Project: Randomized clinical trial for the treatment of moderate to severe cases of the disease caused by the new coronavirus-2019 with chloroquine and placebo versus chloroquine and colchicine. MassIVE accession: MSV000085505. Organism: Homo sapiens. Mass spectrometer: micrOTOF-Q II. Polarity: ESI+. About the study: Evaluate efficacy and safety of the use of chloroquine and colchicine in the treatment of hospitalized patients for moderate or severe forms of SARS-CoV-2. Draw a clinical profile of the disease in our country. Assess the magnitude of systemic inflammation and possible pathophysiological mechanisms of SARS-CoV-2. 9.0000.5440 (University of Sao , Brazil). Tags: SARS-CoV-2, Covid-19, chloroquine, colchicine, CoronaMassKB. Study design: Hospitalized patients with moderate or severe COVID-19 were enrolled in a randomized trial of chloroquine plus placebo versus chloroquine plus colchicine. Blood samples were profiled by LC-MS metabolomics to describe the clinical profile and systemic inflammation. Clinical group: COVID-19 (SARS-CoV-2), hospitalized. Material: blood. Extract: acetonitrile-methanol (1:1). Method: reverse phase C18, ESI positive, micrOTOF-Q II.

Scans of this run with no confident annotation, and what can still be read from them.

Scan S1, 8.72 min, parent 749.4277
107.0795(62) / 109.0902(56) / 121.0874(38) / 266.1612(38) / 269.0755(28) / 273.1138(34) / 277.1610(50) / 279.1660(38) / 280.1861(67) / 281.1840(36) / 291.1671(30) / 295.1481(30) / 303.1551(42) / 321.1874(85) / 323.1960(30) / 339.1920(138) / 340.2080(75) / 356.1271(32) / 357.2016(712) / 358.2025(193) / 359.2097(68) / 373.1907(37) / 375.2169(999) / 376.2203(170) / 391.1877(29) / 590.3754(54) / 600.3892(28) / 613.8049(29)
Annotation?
Possibly a dimer of the ion at 375.2169. Low-mass fragments fit 107.0795 C3H11N2O2+. Tentative formulas, best first: C34H57N10O9+ (score 0.14, explains 96%). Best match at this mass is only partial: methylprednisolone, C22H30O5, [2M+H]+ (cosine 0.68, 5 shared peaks).

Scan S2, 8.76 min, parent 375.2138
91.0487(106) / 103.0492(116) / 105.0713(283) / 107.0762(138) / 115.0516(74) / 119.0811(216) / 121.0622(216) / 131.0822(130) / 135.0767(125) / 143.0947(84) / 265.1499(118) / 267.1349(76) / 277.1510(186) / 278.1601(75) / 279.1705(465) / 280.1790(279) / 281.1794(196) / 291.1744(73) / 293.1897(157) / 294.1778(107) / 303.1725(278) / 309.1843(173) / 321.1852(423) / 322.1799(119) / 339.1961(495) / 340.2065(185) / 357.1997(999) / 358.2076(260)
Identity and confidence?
Ion C22H31O5+, likely [M+H]+ of C22H30O5; structure open.

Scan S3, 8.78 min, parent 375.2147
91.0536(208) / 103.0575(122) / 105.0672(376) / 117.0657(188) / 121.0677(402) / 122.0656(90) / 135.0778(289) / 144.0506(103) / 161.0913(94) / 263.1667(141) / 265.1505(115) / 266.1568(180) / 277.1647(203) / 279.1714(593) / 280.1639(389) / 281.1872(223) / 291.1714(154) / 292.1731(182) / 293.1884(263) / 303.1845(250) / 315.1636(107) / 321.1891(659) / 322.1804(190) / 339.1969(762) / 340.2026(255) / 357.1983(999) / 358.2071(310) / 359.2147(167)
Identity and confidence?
Ion C22H31O5+, likely [M+H]+ of C22H30O5; structure open. Much of the strong signal is not assigned to this ion.

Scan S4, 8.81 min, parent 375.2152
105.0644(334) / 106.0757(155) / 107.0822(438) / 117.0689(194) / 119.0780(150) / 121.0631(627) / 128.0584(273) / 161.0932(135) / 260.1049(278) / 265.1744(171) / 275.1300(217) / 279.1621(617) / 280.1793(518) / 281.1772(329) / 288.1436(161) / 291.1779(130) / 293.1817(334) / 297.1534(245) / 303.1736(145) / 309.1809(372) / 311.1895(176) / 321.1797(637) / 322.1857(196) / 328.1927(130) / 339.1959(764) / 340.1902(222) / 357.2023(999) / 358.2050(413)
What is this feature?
Ion C22H31O5+, likely [M+H]+ of C22H30O5; structure open.

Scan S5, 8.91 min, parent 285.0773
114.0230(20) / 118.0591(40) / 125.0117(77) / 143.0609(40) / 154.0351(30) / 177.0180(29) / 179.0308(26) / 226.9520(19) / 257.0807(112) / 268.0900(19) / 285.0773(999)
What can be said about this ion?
Tentative composition C16H14ClN2O+. This scan alone may not settle the call.

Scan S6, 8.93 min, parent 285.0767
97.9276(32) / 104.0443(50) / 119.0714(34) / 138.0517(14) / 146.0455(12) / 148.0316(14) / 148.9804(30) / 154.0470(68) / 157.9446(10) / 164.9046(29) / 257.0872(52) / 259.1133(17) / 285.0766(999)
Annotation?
Tentative composition C16H14ClN2O+. This scan alone may not settle the call.

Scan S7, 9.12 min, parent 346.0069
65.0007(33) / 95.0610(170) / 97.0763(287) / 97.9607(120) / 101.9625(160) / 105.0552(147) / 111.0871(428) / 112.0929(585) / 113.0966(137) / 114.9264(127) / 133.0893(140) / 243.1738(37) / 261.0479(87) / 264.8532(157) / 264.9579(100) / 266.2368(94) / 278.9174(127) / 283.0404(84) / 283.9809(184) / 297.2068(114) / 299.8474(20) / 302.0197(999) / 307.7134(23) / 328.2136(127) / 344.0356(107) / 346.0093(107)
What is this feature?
Precursor loses CO2 to 302.0197. Low-mass fragments fit 97.0763 C5H9N2+, 95.0610 C5H7N2+.

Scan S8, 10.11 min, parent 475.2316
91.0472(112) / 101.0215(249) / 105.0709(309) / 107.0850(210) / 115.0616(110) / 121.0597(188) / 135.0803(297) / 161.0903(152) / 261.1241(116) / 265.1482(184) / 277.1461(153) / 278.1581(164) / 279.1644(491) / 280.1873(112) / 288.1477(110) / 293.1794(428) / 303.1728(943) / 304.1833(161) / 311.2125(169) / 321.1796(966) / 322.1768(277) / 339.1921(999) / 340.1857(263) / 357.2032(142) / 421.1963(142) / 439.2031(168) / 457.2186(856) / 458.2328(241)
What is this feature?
Tentatively Methylprednisolone hemisuccinate, CC1CC2C(C(O)CC3(C)C2CCC3(O)C(=O)COC(=O)CCC(=O)O)C2(C)C=CC(=O)C=C12 or a related isomer (C26H34O8, [M+H]+).

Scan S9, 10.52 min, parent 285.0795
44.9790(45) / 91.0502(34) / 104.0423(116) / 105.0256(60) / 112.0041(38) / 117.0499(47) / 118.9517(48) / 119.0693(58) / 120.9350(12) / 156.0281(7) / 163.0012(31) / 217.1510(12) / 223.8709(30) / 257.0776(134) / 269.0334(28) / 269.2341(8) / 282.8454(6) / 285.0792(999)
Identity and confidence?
Tentative composition C16H14ClN2O+. This scan alone may not settle the call.

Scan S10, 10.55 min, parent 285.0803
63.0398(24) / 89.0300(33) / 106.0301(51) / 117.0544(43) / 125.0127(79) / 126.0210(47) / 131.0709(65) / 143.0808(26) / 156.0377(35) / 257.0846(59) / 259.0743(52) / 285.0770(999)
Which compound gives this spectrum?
Tentative composition C16H14ClN2O+. This scan alone may not settle the call. (p = 0.66).
Peak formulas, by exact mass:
285.0770 = C16H14ClN2O+ (precursor)
257.0846 = C15H14ClN2+

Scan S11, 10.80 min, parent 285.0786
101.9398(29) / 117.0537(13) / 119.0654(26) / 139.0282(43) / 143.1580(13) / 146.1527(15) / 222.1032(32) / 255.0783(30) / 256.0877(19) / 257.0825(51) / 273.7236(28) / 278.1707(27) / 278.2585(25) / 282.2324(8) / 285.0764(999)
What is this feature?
The ion is C16H14ClN2O+. This scan alone may not settle the call.

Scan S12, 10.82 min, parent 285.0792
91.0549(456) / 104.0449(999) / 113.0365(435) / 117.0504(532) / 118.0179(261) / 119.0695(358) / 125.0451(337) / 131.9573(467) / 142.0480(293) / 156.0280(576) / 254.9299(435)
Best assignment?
The ion is C16H14ClN2O+. This scan alone may not settle the call.

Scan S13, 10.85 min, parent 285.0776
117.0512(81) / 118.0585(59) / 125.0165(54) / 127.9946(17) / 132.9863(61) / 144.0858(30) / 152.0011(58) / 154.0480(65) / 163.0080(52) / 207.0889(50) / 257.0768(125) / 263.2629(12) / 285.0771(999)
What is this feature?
The ion is C16H14ClN2O+. This scan alone may not settle the call.

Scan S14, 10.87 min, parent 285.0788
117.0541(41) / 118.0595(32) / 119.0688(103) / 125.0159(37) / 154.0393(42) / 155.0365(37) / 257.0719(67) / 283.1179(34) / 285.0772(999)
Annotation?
The ion is C16H14ClN2O+. This scan alone may not settle the call.

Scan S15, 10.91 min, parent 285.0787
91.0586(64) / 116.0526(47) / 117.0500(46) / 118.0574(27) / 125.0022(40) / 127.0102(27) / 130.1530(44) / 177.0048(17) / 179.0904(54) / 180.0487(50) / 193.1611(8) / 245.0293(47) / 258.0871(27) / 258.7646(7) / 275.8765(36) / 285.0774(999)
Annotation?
The ion is C16H14ClN2O+. This scan alone may not settle the call.

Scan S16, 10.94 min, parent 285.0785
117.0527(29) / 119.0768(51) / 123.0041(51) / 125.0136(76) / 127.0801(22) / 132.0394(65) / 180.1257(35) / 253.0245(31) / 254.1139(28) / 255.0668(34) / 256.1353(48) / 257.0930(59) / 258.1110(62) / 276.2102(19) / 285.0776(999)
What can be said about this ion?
The ion is C16H14ClN2O+. This scan alone may not settle the call.

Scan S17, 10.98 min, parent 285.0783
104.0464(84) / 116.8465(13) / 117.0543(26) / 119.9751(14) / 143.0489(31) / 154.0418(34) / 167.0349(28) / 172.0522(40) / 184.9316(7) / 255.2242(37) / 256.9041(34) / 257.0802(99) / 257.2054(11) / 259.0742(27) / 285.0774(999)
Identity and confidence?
Ion C16H14ClN2O+, likely [M+H]+ of C16H13ClN2O; structure open.

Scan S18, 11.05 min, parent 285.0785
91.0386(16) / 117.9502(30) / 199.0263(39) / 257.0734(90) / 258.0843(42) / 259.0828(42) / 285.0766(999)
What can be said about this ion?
The ion is C16H14ClN2O+. This scan alone may not settle the call.

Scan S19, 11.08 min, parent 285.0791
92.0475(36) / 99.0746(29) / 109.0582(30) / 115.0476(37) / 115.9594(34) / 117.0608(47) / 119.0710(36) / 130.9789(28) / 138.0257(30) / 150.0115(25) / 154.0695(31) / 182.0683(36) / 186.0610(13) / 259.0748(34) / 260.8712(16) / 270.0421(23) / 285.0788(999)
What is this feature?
The ion is C16H14ClN2O+. This scan alone may not settle the call.
